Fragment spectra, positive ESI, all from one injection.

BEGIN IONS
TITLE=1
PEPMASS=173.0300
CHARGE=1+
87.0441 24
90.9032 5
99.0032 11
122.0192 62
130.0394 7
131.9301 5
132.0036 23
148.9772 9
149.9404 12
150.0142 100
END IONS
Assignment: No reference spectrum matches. Formula: undetermined. Observed at 313 s.

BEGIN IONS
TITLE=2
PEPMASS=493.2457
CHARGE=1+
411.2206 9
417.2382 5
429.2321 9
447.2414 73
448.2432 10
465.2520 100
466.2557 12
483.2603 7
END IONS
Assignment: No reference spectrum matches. Formula: undetermined. Precursor loses CO to 465.2520, CH2O2 to 447.2414. Observed at 298 s.

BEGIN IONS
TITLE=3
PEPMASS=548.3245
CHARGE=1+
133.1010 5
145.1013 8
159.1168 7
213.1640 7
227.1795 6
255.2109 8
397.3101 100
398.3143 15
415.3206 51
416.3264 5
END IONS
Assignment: Likely formula C27H46O8S ([M+NH4]+, ion C27H50NO8S+). Observed at 302 s.

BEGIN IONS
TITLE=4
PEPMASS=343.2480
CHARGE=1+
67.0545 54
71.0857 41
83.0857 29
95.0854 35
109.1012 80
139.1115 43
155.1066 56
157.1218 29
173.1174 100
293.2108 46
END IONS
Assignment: Likely formula C19H34O5 ([M+H]+, ion C19H35O5+). Confidence 0.84. Observed at 327 s.
Peak formulas, by exact mass: 293.2108 C18H29O3+; 173.1174 C9H17O3+; 157.1218 C9H17O2+; 155.1066 C9H15O2+; 139.1115 C9H15O+; 109.1012 C8H13+; 95.0854 C7H11+; 83.0857 C6H11+; 71.0857 C5H11+; 67.0545 C5H7+

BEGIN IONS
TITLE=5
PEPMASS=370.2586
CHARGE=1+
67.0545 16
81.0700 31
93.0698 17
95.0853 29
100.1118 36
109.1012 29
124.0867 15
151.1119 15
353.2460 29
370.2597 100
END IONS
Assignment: Ion formula probably C20H36NO5+. Confidence 0.84. Observed at 312 s.
Peak formulas, by exact mass: 370.2597 C20H36NO5+ (precursor); 151.1119 C10H15O+; 109.1012 C8H13+; 100.1118 C6H14N+; 95.0853 C7H11+; 93.0698 C7H9+; 81.0700 C6H9+; 67.0545 C5H7+

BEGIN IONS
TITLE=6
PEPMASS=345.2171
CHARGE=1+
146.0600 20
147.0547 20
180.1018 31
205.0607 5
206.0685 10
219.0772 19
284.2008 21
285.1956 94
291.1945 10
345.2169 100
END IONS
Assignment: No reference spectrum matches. Ranked ion formulas (unconfirmed): C20H29N2O3+ (score 0.73, explains 97%). If right, neutral C20H28N2O3, [M+H]+. If C20H29N2O3+: fragments: 291.1945 C18H27O3+, 285.1956 C18H25N2O+, 284.2008 C19H26NO+, 219.0772 C11H11N2O3+, 205.0607 C10H9N2O3+, 180.1018 C10H14NO2+, 147.0547 C8H7N2O+, 146.0600 C9H8NO+. Precursor loses C2H4O2 to 285.1956. Observed at 307 s.

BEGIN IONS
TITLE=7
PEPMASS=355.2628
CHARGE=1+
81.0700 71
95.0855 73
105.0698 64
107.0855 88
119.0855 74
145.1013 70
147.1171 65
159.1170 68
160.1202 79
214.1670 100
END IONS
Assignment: Ion formula probably C24H35O2+. May be an in-source fragment. Much of the strong signal is not assigned to this ion. Observed at 298 s.

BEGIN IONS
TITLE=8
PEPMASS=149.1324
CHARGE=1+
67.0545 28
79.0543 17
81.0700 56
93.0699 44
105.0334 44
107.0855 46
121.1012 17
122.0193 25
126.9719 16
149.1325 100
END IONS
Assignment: The ion is C11H17+. This scan alone may not settle the call. Confidence 0.98. Observed at 337 s.
Peak formulas, by exact mass: 149.1325 C11H17+ (precursor); 121.1012 C9H13+; 107.0855 C8H11+; 93.0699 C7H9+; 81.0700 C6H9+; 79.0543 C6H7+; 67.0545 C5H7+

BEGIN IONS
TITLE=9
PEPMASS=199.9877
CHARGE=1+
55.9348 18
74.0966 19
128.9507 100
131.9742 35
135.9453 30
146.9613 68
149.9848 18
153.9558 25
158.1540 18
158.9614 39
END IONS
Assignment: Reads as inorganic or metal-containing ion. Confidence 0.80. Observed at 330 s.

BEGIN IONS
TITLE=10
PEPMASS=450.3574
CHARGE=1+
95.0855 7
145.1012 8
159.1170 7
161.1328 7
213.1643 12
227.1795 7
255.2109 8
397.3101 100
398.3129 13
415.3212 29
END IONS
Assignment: Likely formula C27H44O4 ([M+NH4]+, ion C27H48NO4+). Likely class: Steroids and steroid derivatives. Confidence 0.89. Observed at 303 s.
Possible structures for C27H44O4 [M+NH4]+ (probability): 3beta,7alpha-Dihydroxy-5-cholestenoate, CC(CCCC(C)C1CCC2C3C(O)C=C4CC(O)CCC4(C)C3CCC12C)C(=O)O, p=0.17; CC(CCCC(C)C1CCC2C3=CCC4CC(O)CCC4(C)C3CC(O)C21C)C(=O)O (in silico), p=0.03; something else, p=0.80
Peak formulas, by exact mass: 415.3212 C27H43O3+; 397.3101 C27H41O2+; 227.1795 C17H23+; 213.1643 C16H21+; 161.1328 C12H17+; 159.1170 C12H15+; 145.1012 C11H13+; 95.0855 C7H11+

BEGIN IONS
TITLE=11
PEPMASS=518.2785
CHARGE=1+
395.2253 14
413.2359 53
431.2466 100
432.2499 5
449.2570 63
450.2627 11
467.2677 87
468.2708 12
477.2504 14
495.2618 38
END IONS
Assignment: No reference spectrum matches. Ranked ion formulas (unconfirmed): C25H44NO8S+ (score 0.19, explains 83%). Observed at 316 s.

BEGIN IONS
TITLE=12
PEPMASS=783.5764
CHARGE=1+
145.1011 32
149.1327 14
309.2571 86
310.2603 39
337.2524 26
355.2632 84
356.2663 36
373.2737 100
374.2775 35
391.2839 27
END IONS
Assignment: Ion formula probably C48H79O8+. This spectrum alone may not be enough to confirm it. Confidence 0.66. Observed at 325 s.
Peak formulas, by exact mass: 391.2839 C24H39O4+; 373.2737 C24H37O3+; 355.2632 C24H35O2+; 337.2524 C24H33O+; 309.2571 C23H33+; 149.1327 C11H17+; 145.1011 C11H13+

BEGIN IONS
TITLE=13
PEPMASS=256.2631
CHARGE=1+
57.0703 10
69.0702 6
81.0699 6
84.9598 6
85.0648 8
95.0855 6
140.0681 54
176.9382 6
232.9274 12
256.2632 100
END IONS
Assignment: Ion formula probably C16H34NO+. May be an in-source fragment. Observed at 293 s.

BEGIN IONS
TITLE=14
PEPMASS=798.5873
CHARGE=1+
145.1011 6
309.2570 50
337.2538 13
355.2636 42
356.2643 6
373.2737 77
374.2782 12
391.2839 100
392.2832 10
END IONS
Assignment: [2M+NH4]+ of C24H38O4; probably 12-Ketolithocholic acid, CC(CCC(=O)O)C1CCC2C3CCC4CC(O)CCC4(C)C3CC(=O)C12C or a near isomer. Likely class: Steroids and steroid derivatives. Another ion of the same compound would help confirm this. Confidence 0.75. Observed at 327 s.
Peak formulas, by exact mass: 391.2839 C24H39O4+; 373.2737 C24H37O3+; 355.2636 C24H35O2+; 337.2538 C24H33O+; 309.2570 C23H33+; 145.1011 C11H13+

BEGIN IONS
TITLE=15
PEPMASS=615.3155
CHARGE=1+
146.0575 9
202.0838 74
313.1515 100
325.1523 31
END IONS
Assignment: Likely Urobilinogen, CCC1=C(C)C(Cc2[nH]c(Cc3[nH]c(CC4NC(=O)C(C)=C4CC)c(C)c3CCC(=O)O)c(CCC(=O)O)c2C)NC1=O (C33H44N4O6, [M+Na]+). Likely class: Tetrapyrroles and derivatives. Confidence 0.74. Observed at 308 s.
Possible structures for C33H44N4O6 [M+Na]+ (probability): Urobilinogen, CCC1=C(C)C(Cc2[nH]c(Cc3[nH]c(CC4NC(=O)C(C)=C4CC)c(C)c3CCC(=O)O)c(CCC(=O)O)c2C)NC1=O, p=0.74; CCC1=C(C)C(Cc2[nH]c(Cc3[nH]c(CC4NC(=O)C(CC)=C4C)c(C)c3CCC(=O)O)c(CCC(=O)O)c2C)NC1=O, p=0.08; something else, p=0.18
Peak formulas, by exact mass: 325.1523 C17H22N2NaO3+; 202.0838 C10H13NNaO2+; 146.0575 C7H9NNaO+

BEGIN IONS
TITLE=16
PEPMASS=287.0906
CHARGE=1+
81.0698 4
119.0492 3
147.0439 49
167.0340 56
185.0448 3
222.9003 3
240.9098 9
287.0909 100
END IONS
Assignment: Likely Sakuranetin, COc1cc(O)c2c(c1)OC(c1ccc(O)cc1)CC2=O (C16H14O5, [M+H]+). Likely class: Flavonoids. Confidence 0.73. Observed at 301 s.
Possible structures for C16H14O5 [M+H]+ (probability): Sakuranetin, COc1cc(O)c2c(c1)OC(c1ccc(O)cc1)CC2=O, p=0.73; something else, p=0.27
Peak formulas, by exact mass: 287.0909 C16H15O5+ (precursor); 185.0448 C8H9O5+; 167.0340 C8H7O4+; 147.0439 C9H7O2+; 119.0492 C8H7O+; 81.0698 C6H9+

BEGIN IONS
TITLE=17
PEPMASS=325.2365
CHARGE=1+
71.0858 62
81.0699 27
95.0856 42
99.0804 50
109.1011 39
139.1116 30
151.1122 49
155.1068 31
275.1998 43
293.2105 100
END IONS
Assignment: Tentatively the lipid FA 18:3;O2 methyl ester (C19H32O4, [M+H]+). Confidence 0.51. Observed at 327 s.
Peak formulas, by exact mass: 293.2105 C18H29O3+; 275.1998 C18H27O2+; 155.1068 C9H15O2+; 151.1122 C10H15O+; 139.1116 C9H15O+; 109.1011 C8H13+; 99.0804 C6H11O+; 95.0856 C7H11+; 81.0699 C6H9+; 71.0858 C5H11+

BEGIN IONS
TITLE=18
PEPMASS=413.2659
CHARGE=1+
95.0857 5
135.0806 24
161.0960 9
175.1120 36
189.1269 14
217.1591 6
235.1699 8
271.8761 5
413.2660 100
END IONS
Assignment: Tentatively 3a,7k-chenodeoxy-cholic-acid, CC(CCC(=O)O)C1CCC2C3C(=O)CC4CC(O)CCC4(C)C3CCC12C or a related isomer (C24H38O4, [M+Na]+). Confidence 0.60. Observed at 328 s.
Possible structures for C24H38O4 [M+Na]+ (probability): Apocholic acid, CC(CCC(=O)O)C1CCC2=C3CCC4CC(O)CCC4(C)C3CC(O)C21C, p=0.30; 3a,7k-chenodeoxy-cholic-acid, CC(CCC(=O)O)C1CCC2C3C(=O)CC4CC(O)CCC4(C)C3CCC12C, p=0.20; CC(CCC(=O)O)C1CCC2C3CC(=O)C4CC(O)CCC4(C)C3CCC12C, p=0.10; something else, p=0.40
Peak formulas, by exact mass: 413.2660 C24H38NaO4+ (precursor); 235.1699 C15H23O2+; 217.1591 C15H21O+; 189.1269 C13H17O+; 175.1120 C12H15O+; 161.0960 C11H13O+; 135.0806 C9H11O+; 95.0857 C7H11+

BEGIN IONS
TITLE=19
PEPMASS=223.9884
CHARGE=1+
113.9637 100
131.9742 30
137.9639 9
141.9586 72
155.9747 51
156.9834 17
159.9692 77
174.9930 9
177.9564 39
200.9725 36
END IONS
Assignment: Reads as inorganic or metal-containing ion. Confidence 0.80. Observed at 305 s.

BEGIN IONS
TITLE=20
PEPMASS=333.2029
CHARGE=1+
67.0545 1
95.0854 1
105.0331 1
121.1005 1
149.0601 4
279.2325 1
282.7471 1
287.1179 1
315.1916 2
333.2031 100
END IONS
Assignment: Ion formula probably C18H30NaO4+. Confidence 0.72. Observed at 310 s.
Peak formulas, by exact mass: 333.2031 C18H30NaO4+ (precursor); 149.0601 C9H9O2+; 121.1005 C9H13+; 105.0331 C7H5O+; 95.0854 C7H11+; 67.0545 C5H7+

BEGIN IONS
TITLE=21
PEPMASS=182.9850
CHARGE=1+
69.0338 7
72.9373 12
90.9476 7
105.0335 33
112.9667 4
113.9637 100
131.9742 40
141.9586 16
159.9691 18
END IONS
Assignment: Reads as inorganic or metal-containing ion. Confidence 0.80. Observed at 327 s.

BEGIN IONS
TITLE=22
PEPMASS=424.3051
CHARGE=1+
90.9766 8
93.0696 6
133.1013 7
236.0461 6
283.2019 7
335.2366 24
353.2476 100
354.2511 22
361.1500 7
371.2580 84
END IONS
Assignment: Likely formula C24H38O5 ([M+NH4]+, ion C24H42NO5+). Likely class: Steroids and steroid derivatives. Confidence 0.96. Observed at 316 s.
Possible structures for C24H38O5 [M+NH4]+ (probability): 7-Ketodeoxycholic acid, CC(CCC(=O)O)C1CCC2C3C(=O)CC4CC(O)CCC4(C)C3CC(O)C12C, p=0.30; CC(CCC(=O)O)C1CCC2C3C(O)CC4CC(O)CCC4(C)C3C(=O)CC12C, p=0.04; something else, p=0.66
Peak formulas, by exact mass: 371.2580 C24H35O3+; 353.2476 C24H33O2+; 335.2366 C24H31O+; 133.1013 C10H13+; 93.0696 C7H9+

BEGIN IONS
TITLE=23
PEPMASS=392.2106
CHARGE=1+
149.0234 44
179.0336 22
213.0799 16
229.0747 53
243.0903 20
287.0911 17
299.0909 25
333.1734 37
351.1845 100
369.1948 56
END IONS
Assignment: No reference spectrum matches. Formula: undetermined. Observed at 335 s.

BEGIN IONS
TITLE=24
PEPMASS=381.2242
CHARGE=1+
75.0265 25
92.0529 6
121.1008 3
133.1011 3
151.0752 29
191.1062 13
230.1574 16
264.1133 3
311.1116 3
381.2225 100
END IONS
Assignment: Ion formula probably C19H34NaO6+. Another ion of the same compound would help confirm this. Confidence 0.77. Observed at 323 s.
Peak formulas, by exact mass: 381.2225 C19H34NaO6+ (precursor); 191.1062 C12H15O2+; 151.0752 C9H11O2+; 133.1011 C10H13+; 121.1008 C9H13+

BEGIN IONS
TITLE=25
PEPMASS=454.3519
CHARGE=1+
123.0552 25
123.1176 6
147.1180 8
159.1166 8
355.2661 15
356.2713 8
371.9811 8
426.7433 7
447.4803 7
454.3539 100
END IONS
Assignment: Ion formula probably C26H48NO5+. This scan alone may not settle the call. Observed at 297 s.

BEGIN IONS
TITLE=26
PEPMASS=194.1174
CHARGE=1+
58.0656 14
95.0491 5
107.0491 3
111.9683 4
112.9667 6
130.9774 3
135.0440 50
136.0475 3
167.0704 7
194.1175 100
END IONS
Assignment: [M]+ of C11H16NO2; best candidate, uncertain: (4-carboxyphenyl)methyl-trimethylazanium, C[N+](C)(C)Cc1ccc(C(=O)O)cc1. Confidence 0.55. Observed at 333 s.
Possible structures for C11H16NO2 [M]+ (probability): (4-carboxyphenyl)methyl-trimethylazanium, C[N+](C)(C)Cc1ccc(C(=O)O)cc1, p=0.55; (3-carboxyphenyl)methyl-trimethylazanium, C[N+](C)(C)Cc1cccc(C(=O)O)c1, p=0.06; something else, p=0.39
Peak formulas, by exact mass: 194.1175 C11H16NO2+ (precursor); 135.0440 C8H7O2+; 107.0491 C7H7O+; 95.0491 C6H7O+; 58.0656 C3H8N+

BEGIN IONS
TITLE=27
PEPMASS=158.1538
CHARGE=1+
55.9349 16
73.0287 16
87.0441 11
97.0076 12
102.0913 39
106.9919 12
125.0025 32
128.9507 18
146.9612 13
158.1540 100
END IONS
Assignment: Likely formula C9H19NO ([M+H]+, ion C9H20NO+). Observed at 317 s.

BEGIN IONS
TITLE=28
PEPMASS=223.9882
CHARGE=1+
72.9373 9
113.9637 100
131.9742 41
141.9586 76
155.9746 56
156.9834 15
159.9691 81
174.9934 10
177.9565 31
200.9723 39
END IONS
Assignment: Reads as inorganic or metal-containing ion. Confidence 0.80. Observed at 329 s.

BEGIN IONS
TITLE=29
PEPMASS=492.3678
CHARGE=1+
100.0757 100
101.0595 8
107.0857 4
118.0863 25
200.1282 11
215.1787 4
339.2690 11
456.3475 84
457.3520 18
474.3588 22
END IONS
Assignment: [M+H]+ of C29H49NO5; probably Val-DCA, CC(C)C(NC(=O)CCC(C)C1CCC2C3CCC4CC(O)CCC4(C)C3CC(O)C12C)C(=O)O or a near isomer. Likely class: Steroids and steroid derivatives. Confidence 0.72. Observed at 322 s.
Peak formulas, by exact mass: 474.3588 C29H48NO4+; 456.3475 C29H46NO3+; 215.1787 C16H23+; 200.1282 C10H18NO3+; 118.0863 C5H12NO2+; 107.0857 C8H11+; 101.0595 C5H9O2+; 100.0757 C5H10NO+

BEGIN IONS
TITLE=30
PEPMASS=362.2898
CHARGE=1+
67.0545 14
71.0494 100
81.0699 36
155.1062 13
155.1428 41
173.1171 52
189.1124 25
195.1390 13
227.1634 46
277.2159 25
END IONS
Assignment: Tentatively the lipid FA 19:1;O3 (C19H36O5, [M+NH4]+). Confidence 0.63. Observed at 303 s.
Peak formulas, by exact mass: 277.2159 C18H29O2+; 189.1124 C9H17O4+; 173.1171 C9H17O3+; 155.1428 C10H19O+; 155.1062 C9H15O2+; 81.0699 C6H9+; 71.0494 C4H7O+; 67.0545 C5H7+

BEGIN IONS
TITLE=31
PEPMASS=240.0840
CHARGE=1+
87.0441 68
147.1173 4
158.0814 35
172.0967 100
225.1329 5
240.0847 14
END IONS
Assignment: Ion formula probably C9H15NNaO5+. Another ion of the same compound would help confirm this. Confidence 0.86. Observed at 322 s.
Peak formulas, by exact mass: 240.0847 C9H15NNaO5+ (precursor); 172.0967 C8H14NO3+; 158.0814 C7H12NO3+; 87.0441 C4H7O2+

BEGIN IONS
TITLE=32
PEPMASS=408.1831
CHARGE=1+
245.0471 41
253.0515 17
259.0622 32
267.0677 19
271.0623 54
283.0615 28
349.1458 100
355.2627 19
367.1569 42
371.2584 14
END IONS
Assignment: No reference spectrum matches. Formula: undetermined. Observed at 336 s.

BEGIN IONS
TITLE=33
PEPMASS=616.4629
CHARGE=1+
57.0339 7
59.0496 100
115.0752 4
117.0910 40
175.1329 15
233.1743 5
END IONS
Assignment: Likely PPG (10), CC(O)COC(C)COC(C)COC(C)COC(C)COC(C)COC(C)COC(C)COC(C)COC(C)CO (C30H62O11, [M+NH4]+). Likely class: Organooxygen compounds. Confidence 0.81. Observed at 314 s.
Possible structures for C30H62O11 [M+NH4]+ (probability): PPG (10), CC(O)COC(C)COC(C)COC(C)COC(C)COC(C)COC(C)COC(C)COC(C)COC(C)CO, p=0.81; CC(O)COC(C)COC(C)COC(C)COC(C)COCC(C)OCC(C)OCC(C)OCC(C)OCC(C)O, p=0.06; something else, p=0.13
Peak formulas, by exact mass: 233.1743 C12H25O4+; 175.1329 C9H19O3+; 117.0910 C6H13O2+; 115.0752 C6H11O2+; 59.0496 C3H7O+; 57.0339 C3H5O+

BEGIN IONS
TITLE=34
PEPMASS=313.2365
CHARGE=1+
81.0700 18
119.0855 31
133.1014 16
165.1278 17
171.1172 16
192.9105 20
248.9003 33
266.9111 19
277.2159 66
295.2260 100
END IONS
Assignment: Likely formula C18H32O4 ([M+H]+, ion C18H33O4+). Confidence 0.72. Observed at 334 s.
Peak formulas, by exact mass: 295.2260 C18H31O3+; 277.2159 C18H29O2+; 171.1172 C13H15+; 165.1278 C11H17O+; 133.1014 C10H13+; 119.0855 C9H11+; 81.0700 C6H9+

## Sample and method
Organism: Mus musculus
MS platform: Q Exactive
Preparation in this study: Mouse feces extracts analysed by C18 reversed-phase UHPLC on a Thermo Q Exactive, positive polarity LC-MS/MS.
Medium: high-fat diet
Genotype: wild type
Material: feces
Dataset: SEED - Fpr1
Tags: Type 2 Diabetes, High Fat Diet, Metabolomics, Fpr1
